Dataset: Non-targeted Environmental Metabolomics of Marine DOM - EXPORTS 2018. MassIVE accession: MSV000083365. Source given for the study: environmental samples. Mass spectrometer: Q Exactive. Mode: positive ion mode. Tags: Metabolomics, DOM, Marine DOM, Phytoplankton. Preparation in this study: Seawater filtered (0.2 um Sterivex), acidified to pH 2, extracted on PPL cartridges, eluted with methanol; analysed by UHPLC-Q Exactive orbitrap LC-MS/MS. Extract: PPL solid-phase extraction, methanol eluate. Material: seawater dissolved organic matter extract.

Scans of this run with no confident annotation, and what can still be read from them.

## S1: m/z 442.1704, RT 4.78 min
Mid-size peaks: 173.096 [C12H13O+]	211.112 [C15H15O+]	215.107 [C14H15O2+]	245.117 [C15H17O3+]	257.117 [C16H17O3+]	269.118 [C17H17O3+]	271.134 [C17H19O3+]	273.112 [C16H17O4+]	283.096 [C17H15O4+]	283.132 [C18H19O3+]	287.128 [C17H19O4+]	297.112 [C18H17O4+]	301.107 [C17H17O5+]	301.143 [C18H21O4+]	315.122 [C18H19O5+]	317.138 [C18H21O5+]	319.118 [C17H19O6+]	329.102 [C18H17O6+]	329.139 [C19H21O5+]	333.134 [C18H21O6+]	343.118 [C19H19O6+]	343.154	347.113 [C18H19O7+]	361.165	365.124 [C18H21O8+]	371.150	375.108 [C19H19O8+]	379.137	389.165	407.174	425.188	442.164
Big peaks: 361.127 [C19H21O7+]	389.117	407.127	425.137
Likely formula C20H24O10 ([M+NH4]+, ion C20H28NO10+). Confidence 0.96.

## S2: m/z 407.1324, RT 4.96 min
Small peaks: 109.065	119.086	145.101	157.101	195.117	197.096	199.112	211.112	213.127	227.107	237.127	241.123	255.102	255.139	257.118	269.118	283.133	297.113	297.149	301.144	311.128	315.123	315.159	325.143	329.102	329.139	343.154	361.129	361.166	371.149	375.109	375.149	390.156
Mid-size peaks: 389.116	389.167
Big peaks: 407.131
Tentative composition C18H24NaO9+. This ion alone may not settle the call.

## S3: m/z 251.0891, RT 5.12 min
Small peaks: 93.070 [C7H9+]	95.049 [C6H7O+]	107.085 [C8H11+]	109.065 [C7H9O+]	119.086 [C9H11+]	121.101 [C9H13+]	123.080	125.060 [C7H9O2+]	131.086 [C10H11+]	133.101 [C10H13+]	135.080 [C9H11O+]	145.065 [C10H9O+]	145.101	147.080 [C10H11O+]	149.096 [C10H13O+]	159.081 [C11H11O+]	159.117	161.096	163.075 [C10H11O2+]	163.112	171.080	173.096	177.091 [C11H13O2+]	177.128	187.075	187.111	191.069	191.106	193.084 [C9H14NaO3+]	205.085	205.122	215.070	215.106	233.081	233.115
Big peaks: 251.089 [precursor]
Likely formula C11H16O5 ([M+Na]+, ion C11H16NaO5+). Confidence 0.80.

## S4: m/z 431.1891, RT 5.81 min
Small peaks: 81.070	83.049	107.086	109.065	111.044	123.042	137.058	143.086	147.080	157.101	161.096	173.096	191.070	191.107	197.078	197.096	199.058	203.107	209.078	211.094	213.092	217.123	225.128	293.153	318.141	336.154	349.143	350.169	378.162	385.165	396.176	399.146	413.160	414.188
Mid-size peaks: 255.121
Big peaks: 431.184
Low-mass fragments fit 157.101 C12H13+, 143.086 C11H11+, 111.044 C6H7O2+, 109.065 C7H9O+, 107.086 C8H11+, 83.049 C5H7O+, 81.070 C6H9+. No confident formula. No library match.

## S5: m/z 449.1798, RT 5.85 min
Mid-size peaks: 93.070 [C7H9+]	95.049 [C6H7O+]	109.065 [C7H9O+]	121.065 [C8H9O+]	123.080	145.101 [C11H13+]	147.080 [C10H11O+]	159.081 [C11H11O+]	183.117 [C14H15+]	189.091 [C12H13O2+]	199.111 [C14H15O+]	203.107 [C13H15O2+]	223.111 [C16H15O+]	255.102 [C16H15O3+]	279.139 [C19H19O2+]	281.118 [C18H17O3+]	293.119	297.115	311.164 [C20H23O3+]	339.160 [C21H23O4+]	353.138 [C21H21O5+]	357.172	367.192	403.174 [C22H27O7+]
Big peaks: 211.112 [C15H15O+]	225.128 [C16H17O+]	297.148 [C19H21O3+]	307.133 [C20H19O3+]	325.142	367.153 [C22H23O5+]	371.150 [C21H23O6+]	385.163	387.181 [C22H27O6+]	413.157	417.159	431.172
Tentative composition C23H29O9+. Confidence 0.81.

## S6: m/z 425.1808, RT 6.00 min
Mid-size peaks: 133.101 [C10H13+]	213.091 [C14H13O2+]
Big peaks: 95.049 [C6H7O+]	95.086 [C7H11+]	109.065 [C7H9O+]	145.101 [C11H13+]	157.101 [C12H13+]	159.080 [C11H11O+]	169.101 [C13H13+]	189.091 [C12H13O2+]	199.112 [C14H15O+]	211.112 [C15H15O+]	217.086 [C13H13O3+]	217.122 [C14H17O2+]	227.106 [C15H15O2+]	237.110	241.122 [C16H17O2+]	245.117 [C15H17O3+]	255.102	255.138 [C17H19O2+]	259.133 [C16H19O3+]	273.112 [C16H17O4+]	283.131	287.128 [C17H19O4+]	301.144 [C18H21O4+]	311.128 [C19H19O4+]	315.159 [C19H23O4+]	329.138 [C19H21O5+]	343.155 [C20H23O5+]	344.157	347.149 [C19H23O6+]	361.165 [C20H25O6+]	389.158	390.162	407.171 [C21H27O8+]	408.170
Tentative composition C21H29O9+. Confidence 0.81.

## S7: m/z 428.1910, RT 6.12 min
Mid-size peaks: 101.060 [C5H9O2+]	173.096 [C12H13O+]	227.108 [C15H15O2+]	241.123	243.138 [C16H19O2+]	245.117 [C15H17O3+]	255.102	259.133 [C16H19O3+]	269.117 [C17H17O3+]	273.112	273.148 [C17H21O3+]	287.128 [C17H19O4+]	301.143 [C18H21O4+]	305.138 [C17H21O5+]	315.123 [C18H19O5+]	315.159 [C19H23O4+]	319.154 [C18H23O5+]	329.138 [C19H21O5+]	329.175	333.169 [C19H25O5+]	343.117 [C19H19O6+]	347.186	351.144 [C18H23O7+]	357.132 [C20H21O6+]	357.171	361.128 [C19H21O7+]	375.137	379.138 [C19H23O8+]	387.138
Big peaks: 333.133 [C18H21O6+]	347.149 [C19H23O6+]	365.159 [C19H25O7+]	375.185	393.150	393.192	411.162
Likely formula C20H26O9 ([M+NH4]+, ion C20H30NO9+). Confidence 0.98.

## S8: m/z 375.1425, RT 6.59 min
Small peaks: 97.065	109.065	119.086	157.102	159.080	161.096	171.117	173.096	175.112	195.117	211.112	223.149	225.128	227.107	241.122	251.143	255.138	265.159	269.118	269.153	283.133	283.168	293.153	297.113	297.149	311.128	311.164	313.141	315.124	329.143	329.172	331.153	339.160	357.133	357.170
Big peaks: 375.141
Neutral losses: H2O to 357.133, CO2 to 331.153. Low-mass fragments fit 171.117 C13H15+, 157.102 C12H13+, 119.086 C9H11+, 109.065 C7H9O+, 97.065 C6H9O+. No confident formula. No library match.

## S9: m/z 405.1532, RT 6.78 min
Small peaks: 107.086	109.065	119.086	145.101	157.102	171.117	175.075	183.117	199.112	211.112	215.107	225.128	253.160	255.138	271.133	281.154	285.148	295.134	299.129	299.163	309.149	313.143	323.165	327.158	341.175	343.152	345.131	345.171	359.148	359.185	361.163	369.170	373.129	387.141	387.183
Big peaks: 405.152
Neutral losses: CO2 to 361.163, CH2O2 to 359.148. Low-mass fragments fit 171.117 C13H15+, 157.102 C12H13+, 145.101 C11H13+, 119.086 C9H11+, 109.065 C7H9O+, 107.086 C8H11+. No confident formula. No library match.

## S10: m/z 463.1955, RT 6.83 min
Mid-size peaks: 81.070 [C6H9+]	83.049 [C5H7O+]	95.049 [C6H7O+]	95.086 [C7H11+]	97.065 [C6H9O+]	101.060 [C5H9O2+]	107.085 [C8H11+]	113.060 [C6H9O2+]	121.065 [C8H9O+]	135.081 [C9H11O+]	137.059 [C8H9O2+]	153.055 [C8H9O3+]	157.101 [C12H13+]	159.080 [C11H11O+]	163.075 [C10H11O2+]	165.091 [C10H13O2+]	171.117 [C13H15+]	189.091 [C12H13O2+]	191.106 [C12H15O2+]	203.106 [C13H15O2+]	209.133 [C16H17+]	211.112 [C15H15O+]	229.124	237.128 [C17H17O+]	265.122 [C18H17O2+]	311.164 [C20H23O3+]	321.148 [C21H21O3+]	325.143 [C20H21O4+]	367.151	367.192 [C23H27O4+]	431.174
Big peaks: 183.116 [C14H15+]	201.090	417.195	427.173	445.186 [C24H29O8+]
Tentative composition C24H31O9+. Confidence 0.57.

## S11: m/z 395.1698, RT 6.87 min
Small peaks: 109.065 [C7H9O+]	123.080	157.102 [C12H13+]	171.117 [C13H15+]	211.112 [C15H15O+]	213.127 [C15H17O+]	229.122 [C15H17O2+]	243.101 [C15H15O3+]	253.122 [C17H17O2+]	257.117 [C16H17O3+]	257.154 [C17H21O2+]	285.149 [C18H21O3+]	289.143 [C17H21O4+]	299.164 [C19H23O3+]	313.181	335.148 [C18H23O6+]	345.134 [C19H21O6+]	349.164 [C19H25O6+]	359.186	360.151	360.188	363.142
Mid-size peaks: 119.086 [C9H11+]	159.117 [C12H15+]	215.107 [C14H15O2+]	271.133 [C17H19O3+]	299.128 [C18H19O4+]	313.143 [C19H21O4+]	317.139 [C18H21O5+]	317.175 [C19H25O4+]	331.154 [C19H23O5+]	359.148 [C20H23O6+]	377.155	377.197	378.160
Big peaks: 395.170 [precursor]
Likely formula C20H26O8 ([M+H]+, ion C20H27O8+). Confidence 0.92.
Chance of each structure for C20H26O8 [M+H]+: Glaucarubolone, CC1=CC(=O)C(O)C2(C)C1CC1OC(=O)C(O)C3C(C)C(O)C4(O)OCC13C42, p=0.15 | C=C1CC2OC(=O)C(C)C2C(CC(=O)O)(C(=O)OC)C1CCC(C)=CC(=O)O, p=0.11 | none of these, p=0.74

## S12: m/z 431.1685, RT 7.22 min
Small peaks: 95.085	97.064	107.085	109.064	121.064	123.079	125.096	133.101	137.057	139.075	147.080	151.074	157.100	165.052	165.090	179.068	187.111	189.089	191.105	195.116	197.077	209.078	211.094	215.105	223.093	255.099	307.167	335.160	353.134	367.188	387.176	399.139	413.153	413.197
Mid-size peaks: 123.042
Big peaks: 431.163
Low-mass fragments fit 133.101 C10H13+, 107.085 C8H11+, 95.085 C7H11+. No confident formula. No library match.

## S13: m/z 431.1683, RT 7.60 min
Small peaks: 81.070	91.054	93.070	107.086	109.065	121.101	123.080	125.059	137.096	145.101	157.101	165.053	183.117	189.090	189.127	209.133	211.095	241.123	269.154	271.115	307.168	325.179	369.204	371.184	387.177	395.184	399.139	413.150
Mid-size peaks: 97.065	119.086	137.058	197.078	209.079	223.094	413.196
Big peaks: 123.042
Low-mass fragments fit 157.101 C12H13+, 145.101 C11H13+, 137.096 C9H13O+, 121.101 C9H13+, 119.086 C9H11+, 109.065 C7H9O+, 107.086 C8H11+, 97.065 C6H9O+, 93.070 C7H9+, 91.054 C7H7+, 81.070 C6H9+. No confident formula. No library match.

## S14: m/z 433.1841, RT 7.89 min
Small peaks: 81.070 [C6H9+]	93.070 [C7H9+]	95.086 [C7H11+]	97.065 [C6H9O+]	107.086 [C8H11+]	109.065 [C7H9O+]	111.081 [C7H11O+]	115.075 [C6H11O2+]	119.085 [C9H11+]	121.064	123.081	125.096 [C8H13O+]	133.101 [C10H13+]	137.058 [C6H10NaO2+]	145.101 [C11H13+]	147.081 [C10H11O+]	149.096 [C10H13O+]	151.074	155.068 [C6H12NaO3+]	197.078 [C8H14NaO4+]	211.093 [C9H16NaO4+]	211.111 [C15H15O+]	267.140	309.184 [C19H26NaO2+]	313.144 [C19H21O4+]	327.158 [C20H23O4+]	337.179 [C20H26NaO3+]	341.174 [C21H25O4+]	355.152 [C19H24NaO5+]	355.192	369.168 [C20H26NaO5+]	397.203	401.159 [C20H26NaO7+]	415.170
Mid-size peaks: 123.042 [C5H8NaO2+]
Big peaks: 433.184 [precursor]
Tentative composition C21H30NaO8+. Confidence 0.55.

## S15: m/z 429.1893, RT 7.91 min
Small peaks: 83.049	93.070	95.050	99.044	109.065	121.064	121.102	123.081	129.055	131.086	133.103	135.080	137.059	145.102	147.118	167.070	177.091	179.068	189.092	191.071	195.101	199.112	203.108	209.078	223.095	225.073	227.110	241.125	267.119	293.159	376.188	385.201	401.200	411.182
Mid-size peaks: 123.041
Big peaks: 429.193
Neutral losses: CO2 to 385.201. Low-mass fragments fit 145.102 C11H13+, 135.080 C9H11O+, 129.055 C6H9O3+, 121.102 C9H13+, 121.064 C8H9O+, 109.065 C7H9O+, 99.044 C5H7O2+, 95.050 C6H7O+, 93.070 C7H9+, 83.049 C5H7O+. No confident formula. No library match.

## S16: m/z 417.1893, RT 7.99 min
Small peaks: 81.070 [C6H9+]	93.070 [C7H9+]	95.049 [C6H7O+]	97.065 [C6H9O+]	99.044 [C5H7O2+]	107.086 [C8H11+]	109.065 [C7H9O+]	109.101 [C8H13+]	119.086 [C9H11+]	123.042	123.080	137.058	137.096 [C9H13O+]	139.074	147.117 [C11H15+]	151.075 [C9H11O2+]	157.102 [C12H13+]	161.096 [C11H13O+]	171.116 [C13H15+]	173.096 [C12H13O+]	181.084	187.075 [C12H11O2+]	195.100	197.078	201.091 [C13H13O2+]	241.124	265.125	311.161	325.177	353.175 [C22H25O4+]	355.191 [C22H27O4+]	371.184	381.207	399.178	399.222
Big peaks: 417.190 [precursor]
Tentative composition C23H29O7+. This scan alone may not settle the call. Confidence 0.68.
